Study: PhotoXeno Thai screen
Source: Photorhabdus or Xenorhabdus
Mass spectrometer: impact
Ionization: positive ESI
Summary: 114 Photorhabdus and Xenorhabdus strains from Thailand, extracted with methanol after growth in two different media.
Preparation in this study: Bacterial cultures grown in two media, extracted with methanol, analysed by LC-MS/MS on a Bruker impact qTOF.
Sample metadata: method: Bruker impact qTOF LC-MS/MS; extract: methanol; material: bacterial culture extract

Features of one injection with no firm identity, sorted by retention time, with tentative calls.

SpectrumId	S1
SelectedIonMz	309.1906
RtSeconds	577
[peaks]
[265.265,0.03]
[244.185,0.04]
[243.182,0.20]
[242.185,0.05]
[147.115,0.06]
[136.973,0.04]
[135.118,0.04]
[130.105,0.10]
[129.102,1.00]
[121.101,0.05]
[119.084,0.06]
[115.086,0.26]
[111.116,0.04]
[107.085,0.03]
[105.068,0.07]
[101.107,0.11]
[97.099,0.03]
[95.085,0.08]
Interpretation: Fragments with one fitting formula: 115.086 C5H11N2O+, 101.107 C5H13N2+. Tentative formulas, best first: C15H25N4O3+ 0.23. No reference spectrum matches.

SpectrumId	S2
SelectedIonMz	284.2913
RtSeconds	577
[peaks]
[267.288,0.16]
[266.284,1.00] C18H36N+ loss of H2O
[221.092,0.04]
[220.088,0.13]
[203.085,0.04]
[193.097,0.03]
[192.093,0.13]
[191.085,0.07]
[109.100,0.09] C8H13+
[97.100,0.04] C7H13+
[95.084,0.18] C7H11+
Interpretation: C18H38NO+; most likely C18H37NO as [M+H]+. No structure assigned.

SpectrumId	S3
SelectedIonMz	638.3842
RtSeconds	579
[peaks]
[638.388,1.00] C33H53N5NaO6+ (precursor)
[610.392,0.02] C32H53N5NaO5+ loss of CO
[392.201,0.02]
[279.115,0.02]
[267.171,0.02]
[261.161,0.02]
[251.121,0.02]
[245.132,0.03]
[232.130,0.01]
[221.139,0.02]
[217.136,0.03]
[199.124,0.01]
[196.133,0.02] C11H18NO2+
[188.103,0.02]
[177.113,0.05]
[168.107,0.02]
[166.091,0.02]
[155.098,0.03]
[146.094,0.06]
[144.076,0.04]
[133.085,0.19]
[131.070,0.02] C6H11O3+
[124.080,0.11]
[120.081,0.02] C8H10N+
[117.090,0.05] C6H13O2+
[104.051,0.02]
[102.066,0.15] C3H8N3O+
[99.079,0.02] C6H11O+
Interpretation: Tentative composition C33H53N5NaO6+. Another ion of the same compound would help confirm this.

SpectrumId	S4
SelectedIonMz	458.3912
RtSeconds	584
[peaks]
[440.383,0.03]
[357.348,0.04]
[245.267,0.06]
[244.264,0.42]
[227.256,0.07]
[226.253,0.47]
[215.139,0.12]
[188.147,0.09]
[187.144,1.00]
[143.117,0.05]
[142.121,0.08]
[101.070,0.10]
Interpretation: Fragments with one fitting formula: 101.070 C4H9N2O+. Tentative formulas, best first: C25H52N3O4+ 0.14. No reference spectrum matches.

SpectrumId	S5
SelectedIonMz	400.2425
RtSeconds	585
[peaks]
[400.247,1.00] C22H35NNaO4+ (precursor)
[398.217,0.11]
[397.220,0.33]
[396.219,0.58]
[378.207,0.11]
[377.204,0.07]
[328.237,0.07]
[325.219,0.09]
[323.205,0.08]
[288.234,0.07] C19H30NO+
[288.165,0.12]
[287.164,0.15]
[266.181,0.10]
[265.177,0.08]
[246.217,0.06]
[239.177,0.07]
[216.114,0.07]
[191.117,0.10]
[188.007,0.08]
[170.052,0.06]
[159.053,0.07]
[155.085,0.07] C12H11+
[154.080,0.11]
[130.087,0.09] C6H12NO2+
[110.094,0.07]
[109.100,0.11]
[102.055,0.06] C4H8NO2+
[95.085,0.08] C7H11+
Interpretation: C22H35NNaO4+; most likely C22H35NO4 as [M+Na]+. No structure assigned. Class: Carboxylic acids and derivatives. Another ion of the same compound would help confirm this.

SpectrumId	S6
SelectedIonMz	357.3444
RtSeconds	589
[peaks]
[357.348,0.04] C21H45N2O2+ (precursor)
[355.281,0.10]
[354.280,0.21]
[339.339,0.05] C21H43N2O+ loss of H2O
[310.253,0.07]
[254.246,0.04] C16H32NO+
[245.266,0.06]
[244.263,0.50] C15H34NO+
[227.257,0.17]
[226.252,1.00] C15H32N+
[220.090,0.05]
[212.108,0.07]
[168.081,0.07]
[128.104,0.03]
[104.051,0.05]
[100.110,0.04] C6H14N+
[97.100,0.09] C7H13+
Interpretation: Tentative composition C21H45N2O2+.

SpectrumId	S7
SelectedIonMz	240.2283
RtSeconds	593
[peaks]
[240.232,0.08] C15H30NO+ (precursor)
[199.224,0.13]
[198.221,1.00] C13H28N+ loss of C2H2O
[183.057,0.03]
[165.069,0.19]
[97.100,0.25] C7H13+
Interpretation: Tentative composition C15H30NO+. A better scan would help confirm this.

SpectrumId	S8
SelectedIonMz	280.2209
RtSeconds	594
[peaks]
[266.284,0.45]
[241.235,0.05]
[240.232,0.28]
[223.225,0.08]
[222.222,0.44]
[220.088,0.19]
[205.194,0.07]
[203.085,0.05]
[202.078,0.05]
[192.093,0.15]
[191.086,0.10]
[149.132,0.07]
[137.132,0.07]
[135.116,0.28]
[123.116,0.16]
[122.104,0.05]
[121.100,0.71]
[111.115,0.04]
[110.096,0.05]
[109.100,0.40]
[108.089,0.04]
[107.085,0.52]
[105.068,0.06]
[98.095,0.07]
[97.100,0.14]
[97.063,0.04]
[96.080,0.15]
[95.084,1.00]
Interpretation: Fragments with one fitting formula: 98.095 C6H12N+, 97.100 C7H13+. Formula: undetermined. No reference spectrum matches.

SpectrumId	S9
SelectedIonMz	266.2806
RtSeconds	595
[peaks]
[220.089,0.04]
[210.221,0.25] C14H28N+ loss of C4H8
[205.195,0.03]
[202.075,0.04]
[191.088,0.05]
[152.070,0.04]
[149.132,0.06]
[137.136,0.04]
[135.116,0.07] C10H15+
[128.142,0.05] C8H18N+
[123.116,0.13] C9H15+
[121.100,0.15] C9H13+
[120.079,0.06]
[120.043,0.04]
[110.104,0.06]
[109.100,0.25] C8H13+
[108.089,0.04]
[107.085,0.20] C8H11+
[97.101,0.11] C7H13+
[95.084,1.00] C7H11+
Interpretation: Tentative composition C18H36N+.

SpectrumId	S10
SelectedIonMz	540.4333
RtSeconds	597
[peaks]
[540.436,0.31] C30H58N3O5+ (precursor)
[538.420,0.15]
[537.414,0.18]
[498.328,0.10]
[366.337,0.09] C23H44NO2+
[288.238,0.07]
[256.097,0.06]
[243.118,0.07] C19H15+
[221.139,0.10]
[178.115,0.06]
[177.113,0.36]
[168.107,0.17]
[166.089,0.13]
[157.120,0.06]
[155.099,0.14]
[154.087,0.06] C8H12NO2+
[147.113,0.27] C6H15N2O2+
[146.093,0.36]
[144.076,0.17] C5H10N3O2+
[134.088,0.16]
[133.085,1.00]
[131.070,0.11] C6H11O3+
[130.087,0.11] C6H12NO2+
[129.104,0.08]
[124.080,0.58]
[117.090,0.21] C6H13O2+
[113.059,0.09] C6H9O2+
[102.066,0.84] C3H8N3O+
Interpretation: Tentative composition C30H58N3O5+. A better scan would help confirm this.

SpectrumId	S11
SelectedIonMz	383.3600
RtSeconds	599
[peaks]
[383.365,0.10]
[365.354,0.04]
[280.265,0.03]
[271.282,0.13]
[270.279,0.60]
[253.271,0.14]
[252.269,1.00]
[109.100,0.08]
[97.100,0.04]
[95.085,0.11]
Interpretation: Tentative formulas, best first: C23H47N2O2+ 0.75. Top candidate: [M+H]+ of C23H46N2O2. Assuming C23H47N2O2+: peaks explained: 365.354 C23H45N2O+, 270.279 C17H36NO+, 252.269 C17H34N+, 109.100 C8H13+, 97.100 C7H13+, 95.085 C7H11+. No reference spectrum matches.

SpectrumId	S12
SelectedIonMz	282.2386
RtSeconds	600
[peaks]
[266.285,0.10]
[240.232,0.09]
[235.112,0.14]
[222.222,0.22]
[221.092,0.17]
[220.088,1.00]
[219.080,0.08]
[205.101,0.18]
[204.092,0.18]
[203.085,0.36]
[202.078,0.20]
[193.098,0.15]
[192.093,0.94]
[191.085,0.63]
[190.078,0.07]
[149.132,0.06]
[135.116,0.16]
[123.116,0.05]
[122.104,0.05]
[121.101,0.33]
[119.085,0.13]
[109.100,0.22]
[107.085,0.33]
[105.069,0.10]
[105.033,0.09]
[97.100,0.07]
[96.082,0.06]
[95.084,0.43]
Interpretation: Fragments with one fitting formula: 97.100 C7H13+. Formula: undetermined. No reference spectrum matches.

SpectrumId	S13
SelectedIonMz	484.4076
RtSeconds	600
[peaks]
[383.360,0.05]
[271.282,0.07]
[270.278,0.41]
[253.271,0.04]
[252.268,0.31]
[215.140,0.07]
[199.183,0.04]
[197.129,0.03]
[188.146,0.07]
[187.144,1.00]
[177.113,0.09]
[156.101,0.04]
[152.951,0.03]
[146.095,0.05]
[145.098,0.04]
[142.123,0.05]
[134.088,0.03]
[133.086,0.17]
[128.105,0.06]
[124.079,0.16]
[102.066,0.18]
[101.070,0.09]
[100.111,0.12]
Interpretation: Fragments with one fitting formula: 101.070 C4H9N2O+, 100.111 C6H14N+. Tentative formulas, best first: C27H54N3O4+ 0.12. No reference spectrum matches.

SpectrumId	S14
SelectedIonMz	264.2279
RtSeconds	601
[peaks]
[226.256,0.07]
[222.221,0.17] C15H28N+ loss of C2H2O
[220.090,0.06]
[205.194,0.41] C15H25+ loss of C2H5NO
[191.087,0.07]
[184.099,0.05]
[169.079,0.05]
[152.070,0.19]
[149.132,0.12] C11H17+
[137.134,0.06]
[135.117,0.44] C10H15+
[123.116,0.26] C9H15+
[122.103,0.12]
[121.100,1.00] C9H13+
[120.080,0.10] C8H10N+
[118.924,0.05]
[112.036,0.06]
[110.103,0.08]
[109.100,0.21] C8H13+
[108.088,0.12]
[107.085,0.97] C8H11+
[106.924,0.05]
[105.068,0.08] C8H9+
[105.044,0.20]
[96.083,0.07]
[96.050,0.05]
[95.101,0.05]
[95.085,0.34] C7H11+
Interpretation: Tentative composition C17H30NO+.

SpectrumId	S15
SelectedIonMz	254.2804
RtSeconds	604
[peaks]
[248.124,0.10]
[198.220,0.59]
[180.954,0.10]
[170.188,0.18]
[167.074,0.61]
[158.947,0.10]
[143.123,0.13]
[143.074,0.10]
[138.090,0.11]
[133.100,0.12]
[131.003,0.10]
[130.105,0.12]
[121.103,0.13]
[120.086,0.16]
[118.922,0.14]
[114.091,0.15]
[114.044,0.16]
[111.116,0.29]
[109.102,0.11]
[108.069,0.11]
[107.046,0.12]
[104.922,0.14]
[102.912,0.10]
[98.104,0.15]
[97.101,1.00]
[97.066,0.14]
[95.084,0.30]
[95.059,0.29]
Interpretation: Neutral losses: C4H8 to 198.220. Fragments with one fitting formula: 170.188 C11H24N+, 111.116 C8H15+. Formula: undetermined. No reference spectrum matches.
